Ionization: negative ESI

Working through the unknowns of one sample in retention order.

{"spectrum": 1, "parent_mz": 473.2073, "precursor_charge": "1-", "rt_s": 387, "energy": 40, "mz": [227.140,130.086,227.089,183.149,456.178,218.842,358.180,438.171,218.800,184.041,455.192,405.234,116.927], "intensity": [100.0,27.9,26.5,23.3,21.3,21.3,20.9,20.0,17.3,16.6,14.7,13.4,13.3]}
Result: Likely magnesium adduct ion: MgC18H33N4O9-.

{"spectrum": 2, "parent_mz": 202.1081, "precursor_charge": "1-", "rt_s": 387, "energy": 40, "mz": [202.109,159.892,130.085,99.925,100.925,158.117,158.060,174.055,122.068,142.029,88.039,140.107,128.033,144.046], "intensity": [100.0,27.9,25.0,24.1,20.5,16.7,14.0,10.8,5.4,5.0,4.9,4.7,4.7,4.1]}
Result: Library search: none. Formula: undetermined. Mass differences fit CO2 to 158.117. Fragments with one fitting formula: 88.039 C3H6NO2-.

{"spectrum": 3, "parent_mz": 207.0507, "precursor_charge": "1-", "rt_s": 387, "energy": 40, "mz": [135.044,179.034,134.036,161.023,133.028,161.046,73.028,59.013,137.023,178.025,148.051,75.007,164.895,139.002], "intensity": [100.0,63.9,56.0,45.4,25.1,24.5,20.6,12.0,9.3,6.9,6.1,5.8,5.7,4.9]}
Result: Best ion formula, uncertain: C7H11O7-. This ion alone may not settle the call. The spectrum may be mixed.

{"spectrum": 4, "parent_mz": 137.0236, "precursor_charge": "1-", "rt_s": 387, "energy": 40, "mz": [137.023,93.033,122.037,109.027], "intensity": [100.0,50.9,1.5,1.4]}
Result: [M-H]- of C7H6O3; best candidate, uncertain: Salicylic acid, O=C(O)c1ccccc1O.
Possible structures for C7H6O3 [M-H]- (probability): Salicylic acid, O=C(O)c1ccccc1O, p=0.52 | 4-Hydroxybenzoic acid, O=C(O)c1ccc(O)cc1, p=0.14 | O=C(O)C1=CC(=CO)C=C1, p=0.07 | 3-hydroxybenzoic acid, O=C(O)c1cccc(O)c1, p=0.06 | something else, p=0.21
Annotated peaks: m/z 93.033 C6H5O- | m/z 137.023 C7H5O3- precursor

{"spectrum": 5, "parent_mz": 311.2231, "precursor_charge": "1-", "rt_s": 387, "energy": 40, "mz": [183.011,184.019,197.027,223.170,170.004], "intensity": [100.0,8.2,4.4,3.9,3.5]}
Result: The ion is C18H31O4-. The spectrum may be mixed.

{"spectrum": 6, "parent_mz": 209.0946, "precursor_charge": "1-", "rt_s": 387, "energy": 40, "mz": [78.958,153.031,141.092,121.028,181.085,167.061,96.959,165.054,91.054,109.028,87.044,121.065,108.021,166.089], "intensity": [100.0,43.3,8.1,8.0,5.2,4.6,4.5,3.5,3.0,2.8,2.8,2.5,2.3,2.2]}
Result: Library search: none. Candidate ion formulas, none certain: C8H18O4P- 0.72. If right, neutral C8H19O4P, [M-H]-. Under C8H18O4P-: assigned ions: 153.031 C4H10O4P-, 78.958 O3P-. Mass differences fit C4H8 to 153.031.

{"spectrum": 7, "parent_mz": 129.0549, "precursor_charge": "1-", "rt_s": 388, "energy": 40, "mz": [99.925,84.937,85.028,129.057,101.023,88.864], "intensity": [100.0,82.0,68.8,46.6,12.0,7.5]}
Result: Best ion formula, uncertain: C6H9O3-. This ion alone may not settle the call.

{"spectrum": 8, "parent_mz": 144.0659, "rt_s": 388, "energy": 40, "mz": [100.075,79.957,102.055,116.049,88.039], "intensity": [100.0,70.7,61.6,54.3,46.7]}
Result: [M-H]- of C6H11NO3; a weak lead is 4-acetamidobutanoate, CC(=O)NCCCC(=O)O or something close to it. The spectrum may be mixed.
Possible structures for C6H11NO3 [M-H]- (probability): 4-acetamidobutanoate, CC(=O)NCCCC(=O)O, p=0.39 | 2-acetamidobutanoic acid, CCC(NC(C)=O)C(=O)O, p=0.16 | something else, p=0.45
Annotated peaks: m/z 88.039 C3H6NO2- | m/z 100.075 C5H10NO- | m/z 102.055 C4H8NO2-

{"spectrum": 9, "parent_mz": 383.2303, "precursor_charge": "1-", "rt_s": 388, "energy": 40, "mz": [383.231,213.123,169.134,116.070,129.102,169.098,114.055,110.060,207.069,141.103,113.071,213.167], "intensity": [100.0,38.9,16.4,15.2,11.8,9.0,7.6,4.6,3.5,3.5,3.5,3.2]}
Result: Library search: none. Candidate ion formulas, none certain: C18H31N4O5- 0.17. Fragments with one fitting formula: 141.103 C7H13N2O-, 116.070 C5H10NO2-, 114.055 C5H8NO2-, 113.071 C5H9N2O-.

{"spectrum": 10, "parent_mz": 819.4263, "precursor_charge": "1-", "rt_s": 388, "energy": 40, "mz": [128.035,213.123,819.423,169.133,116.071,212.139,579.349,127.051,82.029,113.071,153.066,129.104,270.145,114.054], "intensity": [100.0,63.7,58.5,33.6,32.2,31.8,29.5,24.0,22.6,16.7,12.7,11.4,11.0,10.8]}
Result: Ion C38H59N8O12-, likely [M-H]- of C38H60N8O12; structure open. Class: Polypeptides.
Annotated peaks: m/z 82.029 C4H4NO- | m/z 113.071 C5H9N2O- | m/z 114.054 C5H8NO2- | m/z 116.071 C5H10NO2- | m/z 127.051 C5H7N2O2- | m/z 128.035 C5H6NO3- | m/z 153.066 C7H9N2O2- | m/z 169.133 C9H17N2O- | m/z 212.139 C10H18N3O2- | m/z 213.123 C10H17N2O3- | m/z 819.423 C38H59N8O12- precursor

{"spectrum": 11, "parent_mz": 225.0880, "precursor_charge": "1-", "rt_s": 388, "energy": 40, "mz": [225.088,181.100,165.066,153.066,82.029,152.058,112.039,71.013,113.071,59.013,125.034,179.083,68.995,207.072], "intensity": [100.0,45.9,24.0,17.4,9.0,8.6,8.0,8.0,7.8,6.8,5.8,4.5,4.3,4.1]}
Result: The ion is C10H13N2O4-. Class: Carboxylic acids and derivatives.
Annotated peaks: m/z 59.013 C2H3O2- | m/z 71.013 C3H3O2- | m/z 82.029 C4H4NO- | m/z 112.039 C5H6NO2- | m/z 113.071 C5H9N2O- | m/z 125.034 C5H5N2O2- | m/z 153.066 C7H9N2O2- | m/z 165.066 C8H9N2O2- | m/z 225.088 C10H13N2O4- precursor

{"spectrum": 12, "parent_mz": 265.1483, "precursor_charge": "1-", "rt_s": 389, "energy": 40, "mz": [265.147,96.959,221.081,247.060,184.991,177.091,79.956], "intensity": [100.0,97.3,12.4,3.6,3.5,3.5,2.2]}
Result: Likely Dodecyl sulfate, CCCCCCCCCCCCOS(=O)(=O)O or a close isomer (C12H26O4S, [M-H]-). Class: Organic sulfuric acids and derivatives. This scan alone may not settle the call.
Possible structures for C12H26O4S [M-H]- (probability): Dodecyl sulfate, CCCCCCCCCCCCOS(=O)(=O)O, p=0.73 | something else, p=0.27
Annotated peaks: m/z 96.959 HO4S- | m/z 265.147 C12H25O4S- precursor

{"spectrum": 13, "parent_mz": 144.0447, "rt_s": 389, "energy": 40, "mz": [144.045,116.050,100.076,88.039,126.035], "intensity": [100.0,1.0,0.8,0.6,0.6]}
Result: Best ion formula, uncertain: C9H6NO-. This scan alone may not settle the call.

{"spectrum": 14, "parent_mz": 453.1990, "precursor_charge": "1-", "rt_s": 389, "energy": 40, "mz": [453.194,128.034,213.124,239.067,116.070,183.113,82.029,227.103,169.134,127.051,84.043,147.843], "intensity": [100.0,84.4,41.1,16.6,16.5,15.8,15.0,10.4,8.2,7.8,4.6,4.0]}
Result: Likely magnesium adduct ion: MgC18H36NO8Cl-.

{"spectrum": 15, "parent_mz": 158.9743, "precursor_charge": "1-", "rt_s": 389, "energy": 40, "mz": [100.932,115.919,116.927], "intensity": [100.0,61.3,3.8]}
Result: Reads as inorganic or metal-containing ion.

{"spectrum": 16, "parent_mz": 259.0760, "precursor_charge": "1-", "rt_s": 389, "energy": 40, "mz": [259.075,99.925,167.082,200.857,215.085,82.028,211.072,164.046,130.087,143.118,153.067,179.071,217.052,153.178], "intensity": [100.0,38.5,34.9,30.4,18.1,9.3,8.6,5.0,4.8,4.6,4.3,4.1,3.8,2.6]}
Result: Best ion formula, uncertain: C10H15N2O4S-.
Annotated peaks: m/z 82.028 C4H4NO- | m/z 130.087 C6H12NO2- | m/z 143.118 C7H15N2O- | m/z 153.067 C7H9N2O2- | m/z 167.082 C8H11N2O2- | m/z 179.071 C10H11O3- | m/z 215.085 C9H15N2O2S- | m/z 217.052 C9H13O4S- | m/z 259.075 C10H15N2O4S- precursor

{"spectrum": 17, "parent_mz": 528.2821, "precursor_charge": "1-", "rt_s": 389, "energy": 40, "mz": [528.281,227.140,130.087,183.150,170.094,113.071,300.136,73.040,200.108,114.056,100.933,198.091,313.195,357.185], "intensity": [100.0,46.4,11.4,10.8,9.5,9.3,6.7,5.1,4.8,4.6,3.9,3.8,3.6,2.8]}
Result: [M-H]- of C27H39N5O6; a weak lead is CCC(C)C(NC(=O)C1CCCN1C(=O)C(Cc1ccccc1)NC(=O)C1CCCN1C(=O)CN)C(=O)O or something close to it. Class: Polypeptides.
Possible structures for C27H39N5O6 [M-H]- (probability): CC(C)CC(NC(=O)C1CCCN1C(=O)C(Cc1ccccc1)NC(=O)C1CCCN1C(=O)CN)C(=O)O, p=0.16 | CCC(C)C(NC(=O)C1CCCN1C(=O)C(Cc1ccccc1)NC(=O)C1CCCN1C(=O)CN)C(=O)O, p=0.08 | something else, p=0.76
Annotated peaks: m/z 73.040 C2H5N2O- | m/z 113.071 C5H9N2O- | m/z 114.056 C5H8NO2- | m/z 130.087 C6H12NO2- | m/z 183.150 C10H19N2O- | m/z 198.091 C13H12NO- | m/z 227.140 C11H19N2O3- | m/z 313.195 C24H25- | m/z 528.281 C27H38N5O6- precursor

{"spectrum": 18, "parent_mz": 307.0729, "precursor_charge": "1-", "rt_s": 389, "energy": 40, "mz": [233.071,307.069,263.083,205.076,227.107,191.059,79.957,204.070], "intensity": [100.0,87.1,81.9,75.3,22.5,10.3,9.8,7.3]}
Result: Likely Flazin, O=C(O)c1cc2c([nH]c3ccccc32)c(-c2ccc(CO)o2)n1 (C17H12N2O4, [M-H]-). Class: Harmala alkaloids.
Possible structures for C17H12N2O4 [M-H]- (probability): Flazin, O=C(O)c1cc2c([nH]c3ccccc32)c(-c2ccc(CO)o2)n1, p=0.74 | something else, p=0.26
Annotated peaks: m/z 191.059 C13H7N2- | m/z 205.076 C14H9N2- | m/z 233.071 C15H9N2O- | m/z 307.069 C17H11N2O4- precursor

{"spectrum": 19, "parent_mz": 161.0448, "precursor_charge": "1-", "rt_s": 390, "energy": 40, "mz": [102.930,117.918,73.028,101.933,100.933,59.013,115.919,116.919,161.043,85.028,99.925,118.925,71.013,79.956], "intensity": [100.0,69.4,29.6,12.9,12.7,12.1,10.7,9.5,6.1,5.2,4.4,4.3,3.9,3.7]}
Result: Best ion formula, uncertain: C6H9O5-. Some main peaks are unassigned, so the spectrum may be mixed. The spectrum may be mixed.

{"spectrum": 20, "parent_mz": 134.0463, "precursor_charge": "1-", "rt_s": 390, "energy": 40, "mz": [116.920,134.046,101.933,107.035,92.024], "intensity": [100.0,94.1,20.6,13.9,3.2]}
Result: The ion is C5H4N5-. Some main peaks are unassigned, so the spectrum may be mixed. The spectrum may be mixed.

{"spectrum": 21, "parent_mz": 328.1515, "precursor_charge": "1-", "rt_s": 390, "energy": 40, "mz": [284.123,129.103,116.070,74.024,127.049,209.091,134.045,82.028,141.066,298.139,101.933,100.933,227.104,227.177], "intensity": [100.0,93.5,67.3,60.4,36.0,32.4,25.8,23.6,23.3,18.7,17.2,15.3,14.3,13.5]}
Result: Ion C14H22N3O6-, likely [M-H]- of C14H23N3O6; structure open.
Possible structures (probability): CC(C)C(NC(=O)C1CCC(=O)N1)C(=O)NC(C(=O)O)C(C)O as [M-H]- (in silico), p=0.07 | Glu-Val-Thr, CC(C)C(NC(=O)C(N)CCC(=O)O)C(=O)NC(C(=O)O)C(C)O as [M-H-H2O]-, p=0.05 | something else, p=0.88
Annotated peaks: m/z 74.024 C2H4NO2- | m/z 82.028 C4H4NO- | m/z 116.070 C5H10NO2- | m/z 127.049 C5H7N2O2- | m/z 129.103 C6H13N2O- | m/z 134.045 C4H8NO4- | m/z 141.066 C6H9N2O2- | m/z 209.091 C10H13N2O3- | m/z 227.104 C10H15N2O4- | m/z 284.123 C12H18N3O5- | m/z 298.139 C13H20N3O5-

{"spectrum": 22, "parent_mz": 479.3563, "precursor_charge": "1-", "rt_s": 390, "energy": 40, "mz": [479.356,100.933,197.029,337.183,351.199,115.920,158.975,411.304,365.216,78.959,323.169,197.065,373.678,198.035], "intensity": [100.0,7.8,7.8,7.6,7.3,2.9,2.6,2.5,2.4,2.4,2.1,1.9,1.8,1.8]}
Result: Best ion formula, uncertain: C29H51O3S-.

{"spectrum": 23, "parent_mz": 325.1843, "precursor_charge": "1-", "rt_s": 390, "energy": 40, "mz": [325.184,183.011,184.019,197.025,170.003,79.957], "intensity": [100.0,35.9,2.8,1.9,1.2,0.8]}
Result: [M-H]- of C18H30O3S; a weak lead is 4-dodecan-6-ylbenzenesulfonic acid, CCCCCCC(CCCCC)c1ccc(S(=O)(=O)O)cc1 or something close to it. Class: Benzene and substituted derivatives.
Possible structures for C18H30O3S [M-H]- (probability): 4-dodecan-3-ylbenzenesulfonic acid, CCCCCCCCCC(CC)c1ccc(S(=O)(=O)O)cc1, p=0.30 | 4-dodecan-2-ylbenzenesulfonic acid, CCCCCCCCCCC(C)c1ccc(S(=O)(=O)O)cc1, p=0.09 | 4-dodecan-6-ylbenzenesulfonic acid, CCCCCCC(CCCCC)c1ccc(S(=O)(=O)O)cc1, p=0.03 | 4-(4,6,8-trimethylnonan-3-yl)benzenesulfonic acid, CCC(c1ccc(S(=O)(=O)O)cc1)C(C)CC(C)CC(C)C, p=0.03 | something else, p=0.55
Annotated peaks: m/z 183.011 C8H7O3S- | m/z 197.025 C9H9O3S- | m/z 325.184 C18H29O3S- precursor

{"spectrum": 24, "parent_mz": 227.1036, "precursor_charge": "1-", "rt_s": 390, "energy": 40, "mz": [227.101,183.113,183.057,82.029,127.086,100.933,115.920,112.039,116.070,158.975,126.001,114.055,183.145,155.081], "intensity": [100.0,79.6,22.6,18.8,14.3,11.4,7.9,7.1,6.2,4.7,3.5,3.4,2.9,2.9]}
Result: Likely Pyroglutamylvaline, CC(C)C(NC(=O)C1CCC(=O)N1)C(=O)O or a close isomer (C10H16N2O4, [M-H]-). Class: Carboxylic acids and derivatives.
Possible structures for C10H16N2O4 [M-H]- (probability): Pyroglutamylvaline, CC(C)C(NC(=O)C1CCC(=O)N1)C(=O)O, p=0.74 | 2-[(5-oxopyrrolidine-2-carbonyl)amino]pentanoic acid, CCCC(NC(=O)C1CCC(=O)N1)C(=O)O, p=0.04 | something else, p=0.22
Annotated peaks: m/z 82.029 C4H4NO- | m/z 112.039 C5H6NO2- | m/z 114.055 C5H8NO2- | m/z 116.070 C5H10NO2- | m/z 127.086 C6H11N2O- | m/z 183.113 C9H15N2O2- | m/z 227.101 C10H15N2O4- precursor

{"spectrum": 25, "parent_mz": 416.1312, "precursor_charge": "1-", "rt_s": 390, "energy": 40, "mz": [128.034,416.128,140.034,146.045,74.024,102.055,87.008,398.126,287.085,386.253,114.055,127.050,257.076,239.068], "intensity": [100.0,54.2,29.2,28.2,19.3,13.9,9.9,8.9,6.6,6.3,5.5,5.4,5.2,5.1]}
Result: Ion C16H22N3O10-, likely [M-H]- of C16H23N3O10; structure open.
Annotated peaks: m/z 74.024 C2H4NO2- | m/z 87.008 C3H3O3- | m/z 102.055 C4H8NO2- | m/z 114.055 C5H8NO2- | m/z 127.050 C5H7N2O2- | m/z 128.034 C5H6NO3- | m/z 140.034 C6H6NO3- | m/z 146.045 C5H8NO4- | m/z 257.076 C10H13N2O6- | m/z 287.085 C11H15N2O7- | m/z 416.128 C16H22N3O10- precursor

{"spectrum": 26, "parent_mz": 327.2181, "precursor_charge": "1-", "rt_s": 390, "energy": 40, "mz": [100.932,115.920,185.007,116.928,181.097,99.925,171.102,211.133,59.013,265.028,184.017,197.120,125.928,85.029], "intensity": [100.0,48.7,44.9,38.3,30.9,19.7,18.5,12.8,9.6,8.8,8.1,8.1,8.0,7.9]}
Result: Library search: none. Formula: undetermined. Fragments with one fitting formula: 85.029 C4H5O2-, 59.013 C2H3O2-. The spectrum may be mixed.

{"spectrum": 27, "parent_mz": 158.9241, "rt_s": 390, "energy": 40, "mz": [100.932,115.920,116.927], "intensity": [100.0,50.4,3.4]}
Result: Reads as inorganic or metal-containing ion. The spectrum may be mixed.

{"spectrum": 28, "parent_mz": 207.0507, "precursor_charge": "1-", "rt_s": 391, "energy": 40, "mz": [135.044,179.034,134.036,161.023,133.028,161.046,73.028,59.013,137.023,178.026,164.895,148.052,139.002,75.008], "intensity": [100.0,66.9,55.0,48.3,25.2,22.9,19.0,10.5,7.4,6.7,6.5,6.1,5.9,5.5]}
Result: Best ion formula, uncertain: C7H11O7-. This ion alone may not settle the call. The spectrum may be mixed.

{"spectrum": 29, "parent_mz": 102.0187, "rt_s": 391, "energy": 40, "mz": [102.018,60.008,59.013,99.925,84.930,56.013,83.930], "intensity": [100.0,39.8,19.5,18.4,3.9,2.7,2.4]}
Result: Best ion formula, uncertain: C3H4NO3-. The spectrum may be mixed.
Annotated peaks: m/z 56.013 C2H2NO- | m/z 59.013 C2H3O2- | m/z 60.008 CH2NO2- | m/z 102.018 C3H4NO3- precursor
